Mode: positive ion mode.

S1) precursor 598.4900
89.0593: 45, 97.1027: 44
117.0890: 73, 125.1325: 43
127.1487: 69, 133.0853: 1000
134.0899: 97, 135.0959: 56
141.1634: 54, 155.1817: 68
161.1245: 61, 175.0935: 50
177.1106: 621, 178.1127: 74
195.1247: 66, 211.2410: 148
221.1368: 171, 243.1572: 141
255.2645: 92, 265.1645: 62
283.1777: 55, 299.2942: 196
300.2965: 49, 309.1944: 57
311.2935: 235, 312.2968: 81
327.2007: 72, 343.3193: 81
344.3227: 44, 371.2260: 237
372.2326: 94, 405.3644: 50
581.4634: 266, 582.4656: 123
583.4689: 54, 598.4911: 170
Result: [M+NH4]+ of C31H64O9; a weak lead is CCCCCCCCCCCCCCCOCCOCCOCCOCCOCCOCCOCCOCCO or something close to it. Class: Organooxygen compounds. Confidence 0.51. Eluted at 598 s.
Annotated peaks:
- 97.1027 C7H13+
- 117.0890 C6H13O2+
- 125.1325 C9H17+
- 127.1487 C9H19+
- 141.1634 C10H21+
- 211.2410 C15H31+
- 243.1572 C13H23O4+
- 265.1645 C12H25O6+
- 299.2942 C19H39O2+
- 311.2935 C20H39O2+
- 327.2007 C14H31O8+
- 371.2260 C16H35O9+
- 581.4634 C31H65O9+ (NH3 lost)
- 598.4911 C31H68NO9+ precursor
Possible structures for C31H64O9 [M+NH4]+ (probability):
- CCCCCCCCCCCCCCCOCCOCCOCCOCCOCCOCCOCCOCCO (41%)
- not listed (59%)

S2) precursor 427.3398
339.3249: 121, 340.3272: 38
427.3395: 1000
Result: [M+Na]+ of C23H48O5; a weak lead is 2-[2-[2-(2-pentadecoxyethoxy)ethoxy]ethoxy]ethanol, CCCCCCCCCCCCCCCOCCOCCOCCOCCO or something close to it. Class: Organooxygen compounds. Another ion of the same compound would help confirm this. Confidence 0.64. Eluted at 603 s.
Annotated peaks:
- 339.3249 C22H43O2+ (CH5NaO3 lost)
- 427.3395 C23H48NaO5+ precursor

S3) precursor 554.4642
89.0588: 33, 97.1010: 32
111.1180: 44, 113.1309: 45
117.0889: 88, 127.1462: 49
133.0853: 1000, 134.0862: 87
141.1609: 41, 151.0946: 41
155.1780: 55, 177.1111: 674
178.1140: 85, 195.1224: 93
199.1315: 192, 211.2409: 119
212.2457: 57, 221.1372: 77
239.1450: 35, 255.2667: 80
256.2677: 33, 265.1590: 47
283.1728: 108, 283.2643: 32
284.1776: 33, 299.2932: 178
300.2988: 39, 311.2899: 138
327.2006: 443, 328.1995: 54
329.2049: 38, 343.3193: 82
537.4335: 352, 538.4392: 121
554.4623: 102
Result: [M+NH4]+ of C29H60O8; a weak lead is CCCCCCCCCCCCCCCOCCOCCOCCOCCOCCOCCOCCO or something close to it. Class: Organooxygen compounds. Confidence 0.53. Eluted at 601 s.
Annotated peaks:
- 111.1180 C8H15+
- 113.1309 C8H17+
- 127.1462 C9H19+
- 151.0946 C6H15O4+
- 155.1780 C11H23+
- 195.1224 C8H19O5+
- 199.1315 C11H19O3+
- 211.2409 C15H31+
- 255.2667 C17H35O+
- 283.1728 C12H27O7+
- 299.2932 C19H39O2+
- 327.2006 C14H31O8+
- 328.1995 C13H30NO8+
- 537.4335 C29H61O8+ (NH3 lost)
- 554.4623 C29H64NO8+ precursor
Possible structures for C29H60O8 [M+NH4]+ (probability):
- CCCCCCCCCCCCCCCOCCOCCOCCOCCOCCOCCOCCO (53%)
- not listed (47%)

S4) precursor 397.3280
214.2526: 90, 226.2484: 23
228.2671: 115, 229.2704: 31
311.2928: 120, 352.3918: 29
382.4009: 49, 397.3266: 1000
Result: No annotation. Eluted at 637 s.

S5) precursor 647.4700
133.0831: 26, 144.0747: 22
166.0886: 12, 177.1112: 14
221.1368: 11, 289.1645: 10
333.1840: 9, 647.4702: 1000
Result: Best ion formula, uncertain: C33H68NaO10+. A better scan would help confirm this. Eluted at 594 s.

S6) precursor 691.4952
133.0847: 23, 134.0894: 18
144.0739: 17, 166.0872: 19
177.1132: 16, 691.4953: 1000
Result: Best ion formula, uncertain: C35H72NaO11+. Another ion of the same compound would help confirm this. Eluted at 591 s.

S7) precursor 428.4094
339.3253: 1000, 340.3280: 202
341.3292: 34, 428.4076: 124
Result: Likely formula C26H54NO3 ([M]+, ion C26H54NO3+). Confidence 0.81. Eluted at 593 s.
Annotated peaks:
- 339.3253 C22H43O2+ (C4H11NO lost)
- 428.4076 C26H54NO3+ precursor
Possible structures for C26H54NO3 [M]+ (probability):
- CCCCCCCCCCCCCCCCCCCC(=O)OCC[N+](C)(C)CCO (in silico) (17%)
- not listed (83%)

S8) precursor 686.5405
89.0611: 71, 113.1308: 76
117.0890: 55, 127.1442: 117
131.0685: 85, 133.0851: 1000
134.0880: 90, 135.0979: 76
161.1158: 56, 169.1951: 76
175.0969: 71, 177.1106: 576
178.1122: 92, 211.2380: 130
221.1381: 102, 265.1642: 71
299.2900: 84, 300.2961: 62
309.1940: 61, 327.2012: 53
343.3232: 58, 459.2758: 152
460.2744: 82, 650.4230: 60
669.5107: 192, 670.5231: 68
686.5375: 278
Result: Likely formula C35H72O11 ([M+NH4]+, ion C35H76NO11+). Confidence 0.89. Eluted at 594 s.
Annotated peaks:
- 89.0611 C4H9O2+
- 113.1308 C8H17+
- 117.0890 C6H13O2+
- 131.0685 C6H11O3+
- 133.0851 C6H13O3+
- 161.1158 C8H17O3+
- 169.1951 C12H25+
- 175.0969 C8H15O4+
- 177.1106 C8H17O4+
- 221.1381 C10H21O5+
- 265.1642 C12H25O6+
- 327.2012 C14H31O8+
- 459.2758 C20H43O11+
- 460.2744 C19H42NO11+
- 669.5107 C35H73O11+ (NH3 lost)
- 686.5375 C35H76NO11+ precursor
Possible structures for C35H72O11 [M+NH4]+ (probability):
- CCCCCCCCCCCCCCCOCCOCCOCCOCCOCCOCCOCCOCCOCCOCCO (52%)
- not listed (48%)

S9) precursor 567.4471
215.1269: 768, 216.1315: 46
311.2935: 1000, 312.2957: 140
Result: Likely formula C30H62O9 ([M+H]+, ion C30H63O9+). A better scan would help confirm this. Confidence 0.78. Eluted at 573 s.
Annotated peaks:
- 215.1269 C11H19O4+
- 311.2935 C20H39O2+
Possible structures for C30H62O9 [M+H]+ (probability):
- CCCCCCCCCCCCCCOCCOCCOCCOCCOCCOCCOCCOCCO (35%)
- not listed (65%)

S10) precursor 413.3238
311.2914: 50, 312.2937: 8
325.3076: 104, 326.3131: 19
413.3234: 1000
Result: Likely formula C22H46O5 ([M+Na]+, ion C22H46NaO5+). Another ion of the same compound would help confirm this. Confidence 0.75. Eluted at 575 s.
Annotated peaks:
- 311.2914 C20H39O2+ (C2H7NaO3 lost)
- 325.3076 C21H41O2+ (CH5NaO3 lost)
- 413.3234 C22H46NaO5+ precursor

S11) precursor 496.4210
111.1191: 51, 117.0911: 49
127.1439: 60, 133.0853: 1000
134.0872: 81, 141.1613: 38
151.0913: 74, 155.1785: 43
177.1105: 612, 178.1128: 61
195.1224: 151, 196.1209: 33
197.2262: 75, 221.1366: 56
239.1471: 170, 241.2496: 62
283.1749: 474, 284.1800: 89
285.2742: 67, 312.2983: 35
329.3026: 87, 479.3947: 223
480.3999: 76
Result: Likely formula C26H54O7 ([M+NH4]+, ion C26H58NO7+). Class: Organooxygen compounds. A better scan would help confirm this. Confidence 0.85. Eluted at 575 s.
Annotated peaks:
- 117.0911 C6H13O2+
- 155.1785 C11H23+
- 195.1224 C8H19O5+
- 197.2262 C14H29+
- 239.1471 C10H23O6+
- 241.2496 C16H33O+
- 283.1749 C12H27O7+
- 479.3947 C26H55O7+ (NH3 lost)
Possible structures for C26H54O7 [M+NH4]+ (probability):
- 3,6,9,12,15,18-Hexaoxadotriacontan-1-ol, CCCCCCCCCCCCCCOCCOCCOCCOCCOCCOCCO (42%)
- not listed (58%)

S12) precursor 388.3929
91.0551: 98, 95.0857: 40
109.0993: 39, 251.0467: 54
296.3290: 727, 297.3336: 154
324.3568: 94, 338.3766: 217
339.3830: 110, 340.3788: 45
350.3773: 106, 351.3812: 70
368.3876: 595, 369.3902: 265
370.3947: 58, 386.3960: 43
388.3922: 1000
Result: N-Benzyldimethylstearyl ammonium, CCCCCCCCCCCCCCCCCC[N+](C)(C)Cc1ccccc1 or a close isomer (C27H50N, [M]+). Eluted at 594 s.

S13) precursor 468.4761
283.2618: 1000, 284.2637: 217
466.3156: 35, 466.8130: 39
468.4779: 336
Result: Likely formula C30H62NO2 ([M]+, ion C30H62NO2+). Class: Fatty Acyls. Confidence 0.83. Eluted at 664 s.
Annotated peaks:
- 283.2618 C18H35O2+ (C12H27N lost)
- 468.4779 C30H62NO2+ precursor
Possible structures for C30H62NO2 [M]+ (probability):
- CCCCCCCCCCCCCCCC(=O)OCC[N+](C)(C)CCCCCCCCCC (in silico) (12%)
- tributyl(2-hexadecanoyloxyethyl)azanium, CCCCCCCCCCCCCCCC(=O)OCC[N+](CCCC)(CCCC)CCCC (11%)
- not listed (77%)

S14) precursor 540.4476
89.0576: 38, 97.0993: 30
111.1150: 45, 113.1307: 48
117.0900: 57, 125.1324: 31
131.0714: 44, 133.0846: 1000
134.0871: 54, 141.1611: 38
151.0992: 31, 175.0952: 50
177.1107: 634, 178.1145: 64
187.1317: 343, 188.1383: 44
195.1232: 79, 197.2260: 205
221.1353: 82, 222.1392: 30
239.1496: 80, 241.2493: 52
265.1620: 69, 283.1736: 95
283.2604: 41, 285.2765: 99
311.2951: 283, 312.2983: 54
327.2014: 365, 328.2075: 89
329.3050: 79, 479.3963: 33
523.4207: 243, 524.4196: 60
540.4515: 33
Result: Likely formula C28H58O8 ([M+NH4]+, ion C28H62NO8+). Class: Organooxygen compounds. A better scan would help confirm this. Confidence 0.85. Eluted at 573 s.
Annotated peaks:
- 111.1150 C8H15+
- 113.1307 C8H17+
- 117.0900 C6H13O2+
- 131.0714 C6H11O3+
- 175.0952 C8H15O4+
- 187.1317 C10H19O3+
- 195.1232 C8H19O5+
- 197.2260 C14H29+
- 239.1496 C10H23O6+
- 265.1620 C12H25O6+
- 283.1736 C12H27O7+
- 283.2604 C18H35O2+
- 285.2765 C18H37O2+
- 327.2014 C14H31O8+
- 523.4207 C28H59O8+ (NH3 lost)
- 524.4196 C27H58NO8+ (CH4 lost)
- 540.4515 C28H62NO8+ precursor
Possible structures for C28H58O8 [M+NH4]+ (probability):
- CCCCCCCCCCCCCCOCCOCCOCCOCCOCCOCCOCCO (36%)
- not listed (64%)

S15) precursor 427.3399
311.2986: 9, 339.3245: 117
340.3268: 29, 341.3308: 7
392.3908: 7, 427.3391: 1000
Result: Best ion formula, uncertain: C25H47O5+. Another ion of the same compound would help confirm this. Confidence 0.57. Eluted at 606 s.
Annotated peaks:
- 339.3245 C22H43O2+ (C3H4O3 lost)
- 427.3391 C25H47O5+ precursor

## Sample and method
Study organism: Homo sapiens
Acquired on: maXis
Material: child mattress dust
Health: asthma
Dataset: Mattress Dust
Keywords: asthma
